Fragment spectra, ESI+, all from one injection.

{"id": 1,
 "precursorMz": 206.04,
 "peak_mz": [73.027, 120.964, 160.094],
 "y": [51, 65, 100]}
Likely siloxane background ion. This scan alone may not settle the call. RT = 12.9 min

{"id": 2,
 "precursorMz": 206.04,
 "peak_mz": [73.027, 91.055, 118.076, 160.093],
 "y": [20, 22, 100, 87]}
Likely siloxane background ion. This scan alone may not settle the call. RT = 13.0 min

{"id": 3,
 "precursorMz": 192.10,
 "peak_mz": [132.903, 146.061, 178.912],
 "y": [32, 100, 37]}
Likely inorganic or metal-containing ion. This scan alone may not settle the call. RT = 13.0 min

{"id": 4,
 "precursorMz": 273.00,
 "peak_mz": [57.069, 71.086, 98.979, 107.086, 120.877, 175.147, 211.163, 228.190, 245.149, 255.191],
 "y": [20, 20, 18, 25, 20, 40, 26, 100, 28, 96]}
Likely inorganic or metal-containing ion. This scan alone may not settle the call. RT = 13.0 min

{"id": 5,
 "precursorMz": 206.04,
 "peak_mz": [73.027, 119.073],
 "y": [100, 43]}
Likely siloxane background ion. This scan alone may not settle the call. RT = 13.0 min

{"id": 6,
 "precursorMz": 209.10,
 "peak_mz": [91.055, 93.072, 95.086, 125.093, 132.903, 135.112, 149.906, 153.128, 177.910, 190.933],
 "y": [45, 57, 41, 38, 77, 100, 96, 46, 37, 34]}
Likely inorganic or metal-containing ion. This scan alone may not settle the call. RT = 13.0 min

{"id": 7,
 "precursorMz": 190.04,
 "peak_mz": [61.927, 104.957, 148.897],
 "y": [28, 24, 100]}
Likely inorganic or metal-containing ion. This scan alone may not settle the call. RT = 13.0 min

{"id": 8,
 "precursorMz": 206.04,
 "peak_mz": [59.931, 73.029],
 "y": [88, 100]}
Likely siloxane background ion. This scan alone may not settle the call. RT = 13.0 min

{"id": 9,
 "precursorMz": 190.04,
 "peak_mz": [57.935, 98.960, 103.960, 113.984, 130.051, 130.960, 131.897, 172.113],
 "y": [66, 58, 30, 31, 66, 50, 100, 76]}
Likely inorganic or metal-containing ion. This scan alone may not settle the call. RT = 13.1 min

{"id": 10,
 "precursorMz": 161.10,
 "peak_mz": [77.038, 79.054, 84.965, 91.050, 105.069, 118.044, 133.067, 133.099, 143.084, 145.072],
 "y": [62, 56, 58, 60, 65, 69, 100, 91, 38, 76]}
Formula: undetermined. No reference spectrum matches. RT = 13.1 min

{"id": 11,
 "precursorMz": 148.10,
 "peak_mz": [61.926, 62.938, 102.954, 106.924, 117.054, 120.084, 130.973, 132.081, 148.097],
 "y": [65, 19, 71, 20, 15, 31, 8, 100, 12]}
Likely inorganic or metal-containing ion. This scan alone may not settle the call. RT = 13.2 min

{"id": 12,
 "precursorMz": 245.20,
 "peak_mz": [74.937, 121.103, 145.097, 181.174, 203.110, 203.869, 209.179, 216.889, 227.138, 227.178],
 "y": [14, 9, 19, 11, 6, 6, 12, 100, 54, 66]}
Likely inorganic or metal-containing ion. This scan alone may not settle the call. RT = 13.2 min

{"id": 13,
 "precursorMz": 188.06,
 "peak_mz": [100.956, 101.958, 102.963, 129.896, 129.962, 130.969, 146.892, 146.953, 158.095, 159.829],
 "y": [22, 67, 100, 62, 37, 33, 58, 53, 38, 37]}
Likely inorganic or metal-containing ion. This scan alone may not settle the call. RT = 13.2 min

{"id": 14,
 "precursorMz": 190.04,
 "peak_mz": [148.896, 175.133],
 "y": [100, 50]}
Likely inorganic or metal-containing ion. This scan alone may not settle the call. RT = 13.3 min

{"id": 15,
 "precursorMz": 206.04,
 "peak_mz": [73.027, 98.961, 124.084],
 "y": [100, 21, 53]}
Likely inorganic or metal-containing ion. This scan alone may not settle the call. RT = 13.3 min

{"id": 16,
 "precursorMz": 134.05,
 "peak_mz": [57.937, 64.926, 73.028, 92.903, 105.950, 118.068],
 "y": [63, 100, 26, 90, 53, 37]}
Likely inorganic or metal-containing ion. RT = 13.4 min

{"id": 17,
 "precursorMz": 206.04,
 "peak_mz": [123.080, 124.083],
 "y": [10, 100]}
Likely inorganic or metal-containing ion. This scan alone may not settle the call. RT = 13.4 min

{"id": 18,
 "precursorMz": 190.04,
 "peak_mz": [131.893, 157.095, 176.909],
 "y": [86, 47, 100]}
Likely inorganic or metal-containing ion. This scan alone may not settle the call. RT = 13.5 min

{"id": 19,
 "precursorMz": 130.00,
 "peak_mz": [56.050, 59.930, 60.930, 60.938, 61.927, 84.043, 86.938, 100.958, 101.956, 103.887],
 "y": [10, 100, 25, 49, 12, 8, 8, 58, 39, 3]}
Likely inorganic or metal-containing ion. RT = 13.5 min

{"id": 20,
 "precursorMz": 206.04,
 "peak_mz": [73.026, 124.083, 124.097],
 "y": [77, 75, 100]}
Likely inorganic or metal-containing ion. This scan alone may not settle the call. RT = 13.5 min

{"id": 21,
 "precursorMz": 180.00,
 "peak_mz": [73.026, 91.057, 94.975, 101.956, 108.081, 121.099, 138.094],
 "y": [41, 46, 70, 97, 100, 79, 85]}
Likely inorganic or metal-containing ion. This scan alone may not settle the call. RT = 13.5 min

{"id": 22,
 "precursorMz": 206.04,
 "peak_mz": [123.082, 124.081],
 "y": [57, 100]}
Likely inorganic or metal-containing ion. This scan alone may not settle the call. RT = 13.6 min

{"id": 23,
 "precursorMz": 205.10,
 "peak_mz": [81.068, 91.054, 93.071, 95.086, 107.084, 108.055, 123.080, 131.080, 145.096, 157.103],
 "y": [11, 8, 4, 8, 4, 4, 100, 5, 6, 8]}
Formula: undetermined. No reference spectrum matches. RT = 13.6 min

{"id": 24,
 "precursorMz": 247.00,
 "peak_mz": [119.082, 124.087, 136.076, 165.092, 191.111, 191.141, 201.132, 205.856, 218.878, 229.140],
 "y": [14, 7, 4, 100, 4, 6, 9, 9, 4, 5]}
Likely inorganic or metal-containing ion. This scan alone may not settle the call. RT = 13.6 min

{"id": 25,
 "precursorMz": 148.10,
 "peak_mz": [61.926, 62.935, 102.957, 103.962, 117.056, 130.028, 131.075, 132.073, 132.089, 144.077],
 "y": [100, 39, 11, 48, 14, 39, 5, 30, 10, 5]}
Likely inorganic or metal-containing ion. This scan alone may not settle the call. RT = 13.7 min

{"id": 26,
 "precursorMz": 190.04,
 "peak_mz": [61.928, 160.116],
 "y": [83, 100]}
Likely inorganic or metal-containing ion. This scan alone may not settle the call. RT = 13.7 min

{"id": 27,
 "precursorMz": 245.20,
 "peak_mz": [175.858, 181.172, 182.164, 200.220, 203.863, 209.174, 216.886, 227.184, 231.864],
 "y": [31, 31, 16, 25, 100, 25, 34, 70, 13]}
Likely inorganic or metal-containing ion. This scan alone may not settle the call. RT = 13.7 min

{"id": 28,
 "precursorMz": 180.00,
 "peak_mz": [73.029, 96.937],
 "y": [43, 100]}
Likely inorganic or metal-containing ion. This scan alone may not settle the call. RT = 13.8 min

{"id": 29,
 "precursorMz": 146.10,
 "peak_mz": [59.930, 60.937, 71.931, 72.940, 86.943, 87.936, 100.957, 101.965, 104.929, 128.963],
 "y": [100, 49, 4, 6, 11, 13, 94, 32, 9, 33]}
Likely inorganic or metal-containing ion. RT = 13.8 min

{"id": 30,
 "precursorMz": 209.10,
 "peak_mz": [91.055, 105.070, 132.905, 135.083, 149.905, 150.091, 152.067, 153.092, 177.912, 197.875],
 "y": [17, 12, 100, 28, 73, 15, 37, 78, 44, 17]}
Likely inorganic or metal-containing ion. This scan alone may not settle the call. RT = 13.9 min

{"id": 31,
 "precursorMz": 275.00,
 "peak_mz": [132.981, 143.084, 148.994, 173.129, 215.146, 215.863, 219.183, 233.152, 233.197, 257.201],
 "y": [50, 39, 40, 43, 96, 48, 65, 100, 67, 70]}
Likely inorganic or metal-containing ion. This scan alone may not settle the call. RT = 14.0 min

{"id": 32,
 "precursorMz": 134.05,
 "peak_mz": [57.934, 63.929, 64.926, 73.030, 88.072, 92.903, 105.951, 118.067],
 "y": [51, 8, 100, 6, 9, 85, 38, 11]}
Likely inorganic or metal-containing ion. RT = 14.0 min

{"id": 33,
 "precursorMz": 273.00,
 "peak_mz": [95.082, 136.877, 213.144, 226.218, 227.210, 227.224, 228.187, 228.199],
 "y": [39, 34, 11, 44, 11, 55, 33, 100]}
Likely inorganic or metal-containing ion. This scan alone may not settle the call. RT = 14.0 min

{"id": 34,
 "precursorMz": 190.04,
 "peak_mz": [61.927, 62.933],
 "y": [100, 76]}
Likely inorganic or metal-containing ion. This scan alone may not settle the call. RT = 14.1 min

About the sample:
Instrument: ABI Sciex 5600 TripleTOF
Preparation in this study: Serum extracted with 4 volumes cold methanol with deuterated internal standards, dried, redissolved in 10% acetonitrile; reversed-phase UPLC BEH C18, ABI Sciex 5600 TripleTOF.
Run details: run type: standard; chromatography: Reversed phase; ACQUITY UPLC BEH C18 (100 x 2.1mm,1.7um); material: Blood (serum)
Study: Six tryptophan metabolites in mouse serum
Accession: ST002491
